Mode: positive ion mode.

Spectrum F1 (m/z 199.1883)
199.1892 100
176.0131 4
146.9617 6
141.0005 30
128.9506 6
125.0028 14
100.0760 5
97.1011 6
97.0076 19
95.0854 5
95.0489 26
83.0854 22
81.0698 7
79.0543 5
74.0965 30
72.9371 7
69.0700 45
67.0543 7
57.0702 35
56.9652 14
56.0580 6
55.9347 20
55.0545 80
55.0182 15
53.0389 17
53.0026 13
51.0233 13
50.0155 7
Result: C12H24NO+; most likely C12H23NO as [M+H]+. No structure assigned. The selected precursor is its M+1 isotope peak. (p = 0.80). tR 546 s.

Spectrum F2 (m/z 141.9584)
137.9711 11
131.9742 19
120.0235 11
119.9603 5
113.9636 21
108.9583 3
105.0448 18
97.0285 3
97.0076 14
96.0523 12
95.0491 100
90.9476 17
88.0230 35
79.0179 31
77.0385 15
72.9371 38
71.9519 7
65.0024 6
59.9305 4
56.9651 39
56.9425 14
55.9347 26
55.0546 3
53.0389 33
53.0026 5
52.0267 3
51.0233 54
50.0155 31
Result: Probably not a sample metabolite as such: iron adduct ion, FeC3H4NO2+. (p = 0.97). tR 546 s.

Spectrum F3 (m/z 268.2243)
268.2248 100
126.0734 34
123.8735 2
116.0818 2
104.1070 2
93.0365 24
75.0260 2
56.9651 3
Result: Ion formula C14H31NNaO2+; adduct and structure open. Another ion of the same compound would help confirm this. tR 547 s.

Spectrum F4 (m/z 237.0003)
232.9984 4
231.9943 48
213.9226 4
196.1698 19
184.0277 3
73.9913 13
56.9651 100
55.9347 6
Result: Probably not a sample metabolite as such: calcium adduct ion, CaC8H9N2O2S+. (p = 0.56). tR 547 s.

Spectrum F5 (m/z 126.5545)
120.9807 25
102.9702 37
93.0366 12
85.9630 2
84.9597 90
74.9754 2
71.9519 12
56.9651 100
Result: Likely inorganic or metal-containing ion. (p = 0.80). tR 547 s.

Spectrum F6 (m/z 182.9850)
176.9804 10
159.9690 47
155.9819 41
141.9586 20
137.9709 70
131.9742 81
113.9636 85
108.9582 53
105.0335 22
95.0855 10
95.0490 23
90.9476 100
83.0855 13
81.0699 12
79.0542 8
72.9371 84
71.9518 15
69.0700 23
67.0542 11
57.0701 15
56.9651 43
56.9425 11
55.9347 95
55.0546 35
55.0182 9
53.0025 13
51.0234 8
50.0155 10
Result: Likely inorganic or metal-containing ion. (p = 0.80). tR 548 s.

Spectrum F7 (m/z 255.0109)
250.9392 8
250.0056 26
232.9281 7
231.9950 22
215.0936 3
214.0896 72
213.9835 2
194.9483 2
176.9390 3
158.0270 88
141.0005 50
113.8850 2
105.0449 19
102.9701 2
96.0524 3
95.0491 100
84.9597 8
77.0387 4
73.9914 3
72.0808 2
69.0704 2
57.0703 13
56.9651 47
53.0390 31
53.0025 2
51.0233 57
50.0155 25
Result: Low-mass fragments fit 53.0390 C4H5+, 51.0233 C4H3+. No confident formula. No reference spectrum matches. tR 548 s.

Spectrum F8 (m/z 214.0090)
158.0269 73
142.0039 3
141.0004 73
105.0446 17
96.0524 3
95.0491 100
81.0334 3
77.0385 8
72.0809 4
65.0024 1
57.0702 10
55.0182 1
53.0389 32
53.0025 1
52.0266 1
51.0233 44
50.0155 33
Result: No confident formula. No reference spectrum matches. tR 549 s.

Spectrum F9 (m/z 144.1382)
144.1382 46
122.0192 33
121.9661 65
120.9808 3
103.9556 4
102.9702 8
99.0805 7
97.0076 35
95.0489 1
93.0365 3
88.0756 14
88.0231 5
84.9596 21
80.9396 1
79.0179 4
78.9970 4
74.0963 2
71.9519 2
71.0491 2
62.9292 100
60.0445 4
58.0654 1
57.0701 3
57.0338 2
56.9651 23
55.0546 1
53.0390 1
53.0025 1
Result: C8H18NO+; most likely C8H17NO as [M+H]+. No structure assigned. Some main peaks are unassigned, so the spectrum may be mixed. tR 549 s.

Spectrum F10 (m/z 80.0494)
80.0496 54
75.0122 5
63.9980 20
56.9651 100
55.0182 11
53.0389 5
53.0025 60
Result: Low-mass fragments fit 53.0389 C4H5+. No confident formula. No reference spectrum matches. tR 550 s.

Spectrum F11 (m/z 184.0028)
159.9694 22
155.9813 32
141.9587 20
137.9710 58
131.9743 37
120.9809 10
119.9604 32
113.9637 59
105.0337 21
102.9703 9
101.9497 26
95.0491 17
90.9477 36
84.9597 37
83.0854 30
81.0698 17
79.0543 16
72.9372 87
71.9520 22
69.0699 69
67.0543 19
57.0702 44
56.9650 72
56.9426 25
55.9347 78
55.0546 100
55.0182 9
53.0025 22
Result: Likely inorganic or metal-containing ion. (p = 0.80). tR 550 s.

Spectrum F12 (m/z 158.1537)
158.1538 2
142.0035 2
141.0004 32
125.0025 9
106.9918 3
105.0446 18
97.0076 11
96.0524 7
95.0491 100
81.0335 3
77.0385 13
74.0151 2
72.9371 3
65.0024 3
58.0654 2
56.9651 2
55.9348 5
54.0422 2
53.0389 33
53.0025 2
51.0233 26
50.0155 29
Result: Tentative composition C9H20NO+. This spectrum alone may not be enough to confirm it. Some main peaks are unassigned, so the spectrum may be mixed. tR 551 s.

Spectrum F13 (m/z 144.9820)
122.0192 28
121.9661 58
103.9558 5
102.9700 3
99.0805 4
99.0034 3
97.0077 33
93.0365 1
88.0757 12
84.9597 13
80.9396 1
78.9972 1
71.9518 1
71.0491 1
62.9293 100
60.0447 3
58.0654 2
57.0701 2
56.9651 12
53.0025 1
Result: Likely inorganic or metal-containing ion. This scan alone may not settle the call. (p = 0.77). tR 551 s.

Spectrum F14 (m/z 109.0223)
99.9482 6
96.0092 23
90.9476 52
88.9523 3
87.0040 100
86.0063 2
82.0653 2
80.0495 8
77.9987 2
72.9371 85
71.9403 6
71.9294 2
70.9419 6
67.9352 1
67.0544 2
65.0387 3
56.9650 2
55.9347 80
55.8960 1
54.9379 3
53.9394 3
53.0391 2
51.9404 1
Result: Likely inorganic or metal-containing ion. (p = 0.80). tR 552 s.

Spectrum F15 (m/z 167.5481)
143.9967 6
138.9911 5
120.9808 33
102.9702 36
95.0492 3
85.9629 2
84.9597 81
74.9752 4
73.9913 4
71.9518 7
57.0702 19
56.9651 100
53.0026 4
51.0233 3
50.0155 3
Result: Likely inorganic or metal-containing ion. (p = 0.80). tR 552 s.

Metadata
MS platform: Q Exactive
Method: positive mode
Run type: blank
Project: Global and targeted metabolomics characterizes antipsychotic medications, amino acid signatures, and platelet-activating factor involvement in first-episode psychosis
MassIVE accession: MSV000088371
